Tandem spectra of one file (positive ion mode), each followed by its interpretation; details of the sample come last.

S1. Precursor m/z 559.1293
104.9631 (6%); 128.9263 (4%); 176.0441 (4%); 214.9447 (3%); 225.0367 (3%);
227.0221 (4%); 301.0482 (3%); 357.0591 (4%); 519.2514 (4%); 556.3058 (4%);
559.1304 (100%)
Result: Tentative composition C26H25ClN6NaO3S+. A better scan would help confirm this. Retention time: 6.2 min.
Ranked candidates for C26H25ClN6O3S [M+Na]+: N#CCCN(C1CCCC1)S(=O)(=O)c1ccc(Nc2ncc3c(n2)-c2ccc(Cl)cc2NC(=O)C3)cc1 (0.08) | [C-]#[N+]CCN(C1CCCC1)S(=O)(=O)c1ccc(Nc2ncc3c(n2)-c2ccc(Cl)cc2NC(=O)C3)cc1 (0.03) | something else (0.89)
Peak formulas, by exact mass: 559.1304 C26H25ClN6NaO3S+ (precursor) | 357.0591 C22H13O3S+ | 225.0367 C14H9OS+

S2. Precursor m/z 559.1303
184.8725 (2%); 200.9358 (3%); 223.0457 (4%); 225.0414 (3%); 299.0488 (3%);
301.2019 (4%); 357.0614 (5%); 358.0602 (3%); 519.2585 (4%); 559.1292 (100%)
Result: Tentative composition C26H25ClN6NaO3S+. A better scan would help confirm this. Retention time: 6.2 min.
Ranked candidates for C26H25ClN6O3S [M+Na]+: N#CCCN(C1CCCC1)S(=O)(=O)c1ccc(Nc2ncc3c(n2)-c2ccc(Cl)cc2NC(=O)C3)cc1 (0.08) | [C-]#[N+]CCN(C1CCCC1)S(=O)(=O)c1ccc(Nc2ncc3c(n2)-c2ccc(Cl)cc2NC(=O)C3)cc1 (0.03) | something else (0.89)
Peak formulas, by exact mass: 559.1292 C26H25ClN6NaO3S+ (precursor) | 358.0602 C20H14ClNNaO2+ | 357.0614 C17H11ClN6Na+

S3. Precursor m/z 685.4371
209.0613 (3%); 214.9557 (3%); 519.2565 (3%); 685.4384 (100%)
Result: Ion formula C42H63NaO4P+; adduct and structure open. Another ion of the same compound would help confirm this. Retention time: 6.4 min.

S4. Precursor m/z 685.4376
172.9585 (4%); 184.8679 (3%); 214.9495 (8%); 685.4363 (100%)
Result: Tentative composition C42H63NaO4P+. A better scan would help confirm this. Retention time: 6.5 min.

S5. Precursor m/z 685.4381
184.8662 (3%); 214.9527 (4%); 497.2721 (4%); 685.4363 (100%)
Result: Tentative composition C42H63NaO4P+. A better scan would help confirm this. Retention time: 6.5 min.

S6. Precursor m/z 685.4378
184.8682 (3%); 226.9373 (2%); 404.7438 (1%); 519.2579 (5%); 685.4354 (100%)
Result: Tentative composition C42H63NaO4P+. A better scan would help confirm this. Retention time: 6.7 min.

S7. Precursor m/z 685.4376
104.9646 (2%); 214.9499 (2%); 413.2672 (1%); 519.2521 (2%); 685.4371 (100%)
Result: Tentative composition C42H63NaO4P+. A better scan would help confirm this. Retention time: 6.7 min.

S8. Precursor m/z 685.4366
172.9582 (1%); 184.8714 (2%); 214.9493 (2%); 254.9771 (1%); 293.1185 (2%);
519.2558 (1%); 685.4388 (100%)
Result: Tentative composition C42H63NaO4P+. A better scan would help confirm this. Retention time: 6.7 min.

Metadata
Study organism: Skin microbe isolates
Mass spectrometer: impact HD
Sample metadata: material: culture extract of skin isolate; medium: TSB; setting: human skin isolate; extract: SPE HLB, 100% MeOH elution
Study: Human Skin Microbiome Isolates
